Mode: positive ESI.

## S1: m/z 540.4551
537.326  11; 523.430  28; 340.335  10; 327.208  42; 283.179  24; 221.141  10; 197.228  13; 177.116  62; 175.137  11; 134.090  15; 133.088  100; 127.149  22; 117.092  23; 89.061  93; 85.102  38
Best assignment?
Precursor loses NH3 to 523.430. Small ions: 127.149 C9H19+, 89.061 C4H9O2+, 85.102 C6H13+. tR 7.9 min.

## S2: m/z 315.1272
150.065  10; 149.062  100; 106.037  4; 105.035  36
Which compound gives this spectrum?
Assigned ions: 149.062 C9H9O2+, 105.035 C7H5O+. Likely Diethylene glycol dibenzoate, O=C(OCCOCCOC(=O)c1ccccc1)c1ccccc1 or a close isomer (C18H18O5, [M+H]+). tR 7.9 min.
Chance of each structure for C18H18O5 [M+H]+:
  Diethylene glycol dibenzoate, O=C(OCCOCCOC(=O)c1ccccc1)c1ccccc1, p=0.45
  other, p=0.55

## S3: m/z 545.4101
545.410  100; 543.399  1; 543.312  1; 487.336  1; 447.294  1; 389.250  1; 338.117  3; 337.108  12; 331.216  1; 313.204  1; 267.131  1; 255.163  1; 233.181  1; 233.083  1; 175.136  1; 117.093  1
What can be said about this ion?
Tentative composition C28H58NaO8+. This ion alone may not settle the call. tR 7.9 min.

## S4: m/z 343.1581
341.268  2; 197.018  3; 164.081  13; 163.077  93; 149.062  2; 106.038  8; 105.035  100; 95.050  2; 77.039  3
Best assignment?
Fragment formulas: 163.077 C10H11O2+, 105.035 C7H5O+. Tentatively Di(propylene glycol) dibenzoate, CC(COCC(C)OC(=O)c1ccccc1)OC(=O)c1ccccc1 (C20H22O5, [M+H]+). tR 8.0 min.
Chance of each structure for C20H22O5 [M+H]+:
  Di(propylene glycol) dibenzoate, CC(COCC(C)OC(=O)c1ccccc1)OC(=O)c1ccccc1, p=0.61
  2-(2-benzoyloxypropoxy)propyl benzoate, CC(COC(=O)c1ccccc1)OCC(C)OC(=O)c1ccccc1, p=0.11
  3-(3-benzoyloxypropoxy)propyl benzoate, O=C(OCCCOCCCOC(=O)c1ccccc1)c1ccccc1, p=0.10
  2-(1-benzoyloxypropan-2-yloxy)propyl benzoate, CC(COC(=O)c1ccccc1)OC(C)COC(=O)c1ccccc1, p=0.09
  other, p=0.09

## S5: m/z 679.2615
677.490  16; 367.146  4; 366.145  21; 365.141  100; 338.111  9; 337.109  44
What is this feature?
Tentative formulas, best first: C33H43O15+ (87% of fragment height). tR 8.0 min.

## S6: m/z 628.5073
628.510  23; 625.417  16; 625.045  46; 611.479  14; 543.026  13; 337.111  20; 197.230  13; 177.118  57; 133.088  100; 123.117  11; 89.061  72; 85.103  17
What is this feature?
Tentative composition C32H70NO10+. A better scan would help confirm this. tR 8.1 min.
Chance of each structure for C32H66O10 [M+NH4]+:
  CCCCCCCCCCCCCCOCCOCCOCCOCCOCCOCCOCCOCCOCCO, p=0.26
  CCCCCCCCOCCOCCOCCOCCOCCOCCOCCOCCOCCOCCCCCC, p=0.03
  CCCCCCCOCCOCCOCCOCCOCCOCCOCCOCCOCCOCCCCCCC, p=0.03
  other, p=0.68

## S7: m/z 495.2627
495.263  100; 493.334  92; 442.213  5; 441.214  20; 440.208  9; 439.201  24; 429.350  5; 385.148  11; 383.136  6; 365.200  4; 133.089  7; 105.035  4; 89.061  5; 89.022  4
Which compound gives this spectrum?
Tentative composition C30H40O4P+. A better scan would help confirm this. tR 8.1 min.

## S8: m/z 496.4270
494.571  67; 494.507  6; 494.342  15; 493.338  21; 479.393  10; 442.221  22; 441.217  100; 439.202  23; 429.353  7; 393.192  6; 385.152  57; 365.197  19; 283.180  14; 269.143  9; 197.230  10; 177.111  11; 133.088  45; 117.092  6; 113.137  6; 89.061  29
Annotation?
Tentative composition C26H58NO7+. A better scan would help confirm this. Much of the strong signal is not assigned to this ion. tR 8.1 min.

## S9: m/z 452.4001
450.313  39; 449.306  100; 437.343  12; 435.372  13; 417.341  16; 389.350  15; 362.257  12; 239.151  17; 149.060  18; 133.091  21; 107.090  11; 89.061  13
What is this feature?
Tentative composition C24H54NO6+. A better scan would help confirm this. Much of the strong signal is not assigned to this ion. tR 8.1 min.

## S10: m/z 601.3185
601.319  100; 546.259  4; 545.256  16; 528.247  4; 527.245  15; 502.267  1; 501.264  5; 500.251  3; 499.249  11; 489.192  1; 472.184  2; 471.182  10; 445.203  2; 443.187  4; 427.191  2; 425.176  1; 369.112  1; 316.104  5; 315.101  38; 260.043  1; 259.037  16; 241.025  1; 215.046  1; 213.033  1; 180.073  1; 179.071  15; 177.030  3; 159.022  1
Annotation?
Likely formula C28H51O10P ([M+Na]+, ion C28H51NaO10P+). A better scan would help confirm this. tR 8.2 min.

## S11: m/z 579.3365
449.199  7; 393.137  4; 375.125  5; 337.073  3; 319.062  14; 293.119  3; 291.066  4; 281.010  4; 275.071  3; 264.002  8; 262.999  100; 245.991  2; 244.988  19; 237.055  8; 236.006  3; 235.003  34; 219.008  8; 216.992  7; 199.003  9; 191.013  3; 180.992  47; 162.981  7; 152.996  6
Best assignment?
Tentative composition C28H52O10P+. A better scan would help confirm this. tR 8.2 min.

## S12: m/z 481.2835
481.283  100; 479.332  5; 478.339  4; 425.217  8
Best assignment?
Tentative composition C32H37N2O2+. A better scan would help confirm this. tR 8.3 min.

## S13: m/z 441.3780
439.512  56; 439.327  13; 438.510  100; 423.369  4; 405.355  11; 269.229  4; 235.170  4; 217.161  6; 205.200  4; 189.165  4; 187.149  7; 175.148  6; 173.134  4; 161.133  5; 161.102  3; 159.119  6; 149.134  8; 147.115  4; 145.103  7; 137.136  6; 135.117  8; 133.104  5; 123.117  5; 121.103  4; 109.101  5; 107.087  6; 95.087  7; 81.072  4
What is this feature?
The ion is C30H49O2+. A better scan would help confirm this. Much of the strong signal is not assigned to this ion. tR 8.4 min.

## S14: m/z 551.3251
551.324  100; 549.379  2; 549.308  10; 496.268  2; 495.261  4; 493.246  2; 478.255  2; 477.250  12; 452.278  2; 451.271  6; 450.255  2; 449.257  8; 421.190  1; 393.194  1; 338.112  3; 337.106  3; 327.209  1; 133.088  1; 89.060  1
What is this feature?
Likely formula C33H43FN2O4 ([M+H]+, ion C33H44FN2O4+). A better scan would help confirm this. tR 8.4 min.
Chance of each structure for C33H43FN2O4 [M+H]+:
  Cc1nc2c(cc(C3CCC(C)(C)CC3)n2C)c(-c2cc(F)c3c(c2C)CCCO3)c1C(OC(C)(C)C)C(=O)O, p=0.27
  other, p=0.73

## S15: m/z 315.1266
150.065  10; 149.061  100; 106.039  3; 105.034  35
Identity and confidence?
Fragment formulas: 149.061 C9H9O2+, 105.034 C7H5O+. Likely Diethylene glycol dibenzoate, O=C(OCCOCCOC(=O)c1ccccc1)c1ccccc1 or a close isomer (C18H18O5, [M+H]+). tR 8.4 min.
Chance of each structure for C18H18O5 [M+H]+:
  Diethylene glycol dibenzoate, O=C(OCCOCCOC(=O)c1ccccc1)c1ccccc1, p=0.45
  other, p=0.55

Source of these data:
Sample origin: Homo sapiens
Acquired on: maXis
Preparation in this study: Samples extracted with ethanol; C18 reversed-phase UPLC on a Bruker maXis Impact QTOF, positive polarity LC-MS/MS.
This injection: method: C18 RP-UPLC maXis Impact positive mode; material: oral cavity swab; clinical group: healthy late preterm infant
